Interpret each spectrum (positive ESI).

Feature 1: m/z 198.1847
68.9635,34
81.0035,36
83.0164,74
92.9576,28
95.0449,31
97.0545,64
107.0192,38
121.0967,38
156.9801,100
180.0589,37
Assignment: Best ion formula, uncertain: C12H24NO+. This scan alone may not settle the call. Some main peaks are unassigned, so the spectrum may be mixed. The spectrum may be mixed. Retention 5.8 min. Energy setting: 35.

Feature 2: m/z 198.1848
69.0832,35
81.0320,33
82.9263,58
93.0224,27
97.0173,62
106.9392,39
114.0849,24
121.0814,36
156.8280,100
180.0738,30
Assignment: Best ion formula, uncertain: C12H24NO+. This scan alone may not settle the call. Some main peaks are unassigned, so the spectrum may be mixed. Retention 5.5 min. Energy setting: 35.

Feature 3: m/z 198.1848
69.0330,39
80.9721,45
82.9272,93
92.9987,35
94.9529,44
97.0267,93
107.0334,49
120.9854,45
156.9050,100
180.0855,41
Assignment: Best ion formula, uncertain: C12H24NO+. This scan alone may not settle the call. Some main peaks are unassigned, so the spectrum may be mixed. Retention 5.7 min. Energy setting: 35.

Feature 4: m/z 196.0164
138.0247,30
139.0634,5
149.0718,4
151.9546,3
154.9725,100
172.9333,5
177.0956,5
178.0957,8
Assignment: Likely inorganic or metal-containing ion. This scan alone may not settle the call. Confidence 0.78. Retention 5.3 min. Energy setting: 35.

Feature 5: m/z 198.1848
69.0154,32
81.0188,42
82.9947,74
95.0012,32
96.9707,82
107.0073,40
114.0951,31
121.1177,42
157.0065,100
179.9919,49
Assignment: Best ion formula, uncertain: C12H24NO+. Some main peaks are unassigned, so the spectrum may be mixed. Retention 5.9 min. Energy setting: 35.

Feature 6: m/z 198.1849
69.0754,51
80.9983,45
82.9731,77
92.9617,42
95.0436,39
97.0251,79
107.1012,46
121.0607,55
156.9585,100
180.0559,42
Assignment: Best ion formula, uncertain: C12H24NO+. This scan alone may not settle the call. Some main peaks are unassigned, so the spectrum may be mixed. Retention 5.6 min. Energy setting: 35.

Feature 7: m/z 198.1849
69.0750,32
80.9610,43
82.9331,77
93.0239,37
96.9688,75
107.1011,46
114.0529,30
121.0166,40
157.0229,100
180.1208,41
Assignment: No confident formula. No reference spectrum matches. The spectrum may be mixed. Retention 5.3 min. Energy setting: 35.

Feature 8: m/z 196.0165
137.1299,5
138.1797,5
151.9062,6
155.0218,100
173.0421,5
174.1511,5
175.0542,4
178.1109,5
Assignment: Likely inorganic or metal-containing ion. This scan alone may not settle the call. Confidence 0.78. Retention 5.0 min. Energy setting: 35.

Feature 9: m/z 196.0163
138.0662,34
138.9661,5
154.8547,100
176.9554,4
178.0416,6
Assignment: Likely inorganic or metal-containing ion. This scan alone may not settle the call. Confidence 0.78. Retention 5.4 min. Energy setting: 35.

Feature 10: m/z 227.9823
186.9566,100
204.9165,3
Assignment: Likely inorganic or metal-containing ion. Confidence 0.65. Retention 5.9 min. Energy setting: 35.

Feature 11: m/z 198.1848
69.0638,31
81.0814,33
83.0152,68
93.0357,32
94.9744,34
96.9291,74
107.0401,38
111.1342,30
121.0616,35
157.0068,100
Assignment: Best ion formula, uncertain: C12H24NO+. This scan alone may not settle the call. Some main peaks are unassigned, so the spectrum may be mixed. Retention 5.8 min. Energy setting: 35.

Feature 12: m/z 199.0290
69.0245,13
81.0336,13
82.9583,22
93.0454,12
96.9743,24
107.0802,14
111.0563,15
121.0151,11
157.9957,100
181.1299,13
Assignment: Low-mass fragments fit 93.0454 C5H5N2+. No confident formula. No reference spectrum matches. Retention 5.5 min. Energy setting: 35.

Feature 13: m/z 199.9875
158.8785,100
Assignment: Likely inorganic or metal-containing ion. Confidence 0.65. Retention 5.3 min. Energy setting: 35.

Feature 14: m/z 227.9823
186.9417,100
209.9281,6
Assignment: Likely inorganic or metal-containing ion. Confidence 0.65. Retention 5.6 min. Energy setting: 35.

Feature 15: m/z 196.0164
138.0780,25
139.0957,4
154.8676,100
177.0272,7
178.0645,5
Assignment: Likely inorganic or metal-containing ion. Confidence 0.80. The spectrum may be mixed. Retention 5.2 min. Energy setting: 35.

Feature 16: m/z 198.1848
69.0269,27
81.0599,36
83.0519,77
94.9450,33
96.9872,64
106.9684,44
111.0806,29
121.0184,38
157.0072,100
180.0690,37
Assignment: Best ion formula, uncertain: C12H24NO+. This scan alone may not settle the call. Some main peaks are unassigned, so the spectrum may be mixed. Retention 5.6 min. Energy setting: 35.

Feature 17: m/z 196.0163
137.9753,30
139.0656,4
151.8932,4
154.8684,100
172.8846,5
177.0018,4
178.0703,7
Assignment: Likely inorganic or metal-containing ion. This scan alone may not settle the call. Confidence 0.78. Retention 5.4 min. Energy setting: 35.

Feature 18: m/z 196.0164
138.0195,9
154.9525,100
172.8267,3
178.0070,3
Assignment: Likely inorganic or metal-containing ion. This scan alone may not settle the call. Confidence 0.78. The spectrum may be mixed. Retention 5.1 min. Energy setting: 35.

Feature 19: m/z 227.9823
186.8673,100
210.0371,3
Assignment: Likely inorganic or metal-containing ion. Confidence 0.65. Retention 5.4 min. Energy setting: 35.

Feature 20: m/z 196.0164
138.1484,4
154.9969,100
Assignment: Likely inorganic or metal-containing ion. This scan alone may not settle the call. Confidence 0.78. The spectrum may be mixed. Retention 5.1 min. Energy setting: 35.

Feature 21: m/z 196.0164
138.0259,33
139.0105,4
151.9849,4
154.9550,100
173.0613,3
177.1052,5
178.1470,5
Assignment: Likely inorganic or metal-containing ion. This scan alone may not settle the call. Confidence 0.78. The spectrum may be mixed. Retention 5.5 min. Energy setting: 35.

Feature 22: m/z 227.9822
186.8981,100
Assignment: Likely inorganic or metal-containing ion. Confidence 0.65. Retention 5.9 min. Energy setting: 35.

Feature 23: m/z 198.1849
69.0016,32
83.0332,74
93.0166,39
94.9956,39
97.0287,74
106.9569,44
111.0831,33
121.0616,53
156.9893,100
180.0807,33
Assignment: Best ion formula, uncertain: C12H24NO+. Some main peaks are unassigned, so the spectrum may be mixed. Retention 5.7 min. Energy setting: 35.

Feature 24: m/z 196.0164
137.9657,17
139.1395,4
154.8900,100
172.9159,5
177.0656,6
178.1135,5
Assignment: Likely inorganic or metal-containing ion. This scan alone may not settle the call. Confidence 0.78. Retention 5.2 min. Energy setting: 35.

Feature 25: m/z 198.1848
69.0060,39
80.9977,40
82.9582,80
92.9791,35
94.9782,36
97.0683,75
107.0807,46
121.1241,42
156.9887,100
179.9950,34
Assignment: Best ion formula, uncertain: C12H24NO+. Some main peaks are unassigned, so the spectrum may be mixed. Retention 5.8 min. Energy setting: 35.

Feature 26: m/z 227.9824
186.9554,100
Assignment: Likely inorganic or metal-containing ion. Confidence 0.65. Retention 5.7 min. Energy setting: 35.

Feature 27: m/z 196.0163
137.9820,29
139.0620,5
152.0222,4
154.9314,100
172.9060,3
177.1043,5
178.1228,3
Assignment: Likely inorganic or metal-containing ion. Confidence 0.80. Retention 5.4 min. Energy setting: 35.

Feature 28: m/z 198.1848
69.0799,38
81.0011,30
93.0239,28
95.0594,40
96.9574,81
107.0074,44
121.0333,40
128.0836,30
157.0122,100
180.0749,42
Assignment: Best ion formula, uncertain: C12H24NO+. This scan alone may not settle the call. Some main peaks are unassigned, so the spectrum may be mixed. Retention 5.6 min. Energy setting: 35.

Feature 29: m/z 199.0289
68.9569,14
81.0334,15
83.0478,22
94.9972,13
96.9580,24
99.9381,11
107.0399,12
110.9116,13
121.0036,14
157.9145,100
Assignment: No confident formula. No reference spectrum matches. The spectrum may be mixed. Retention 5.9 min. Energy setting: 35.

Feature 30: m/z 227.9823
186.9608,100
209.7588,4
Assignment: Likely inorganic or metal-containing ion. Confidence 0.65. Retention 5.9 min. Energy setting: 35.

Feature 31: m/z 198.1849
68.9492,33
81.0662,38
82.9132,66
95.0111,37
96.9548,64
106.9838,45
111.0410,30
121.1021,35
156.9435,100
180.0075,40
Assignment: Best ion formula, uncertain: C12H24NO+. Some main peaks are unassigned, so the spectrum may be mixed. Retention 5.9 min. Energy setting: 35.

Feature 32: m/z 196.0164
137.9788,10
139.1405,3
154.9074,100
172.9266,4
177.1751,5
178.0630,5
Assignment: Likely inorganic or metal-containing ion. This scan alone may not settle the call. Confidence 0.78. The spectrum may be mixed. Retention 5.1 min. Energy setting: 35.

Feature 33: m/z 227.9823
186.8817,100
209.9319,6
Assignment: Likely inorganic or metal-containing ion. This scan alone may not settle the call. Confidence 0.78. Retention 5.3 min. Energy setting: 35.

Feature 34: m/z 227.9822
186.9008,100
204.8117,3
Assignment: Likely inorganic or metal-containing ion. Confidence 0.65. Retention 5.5 min. Energy setting: 35.

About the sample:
Listed for the study as a whole: Petroselinum crispum, blank sample
Mass spectrometer: LTQ-FT (Thermo Fisher Scientific)
Sample: cultivar: Paramount; organism: Petroselinum crispum; tissue: root
Data set: LC-MS analysis of parsley
Repository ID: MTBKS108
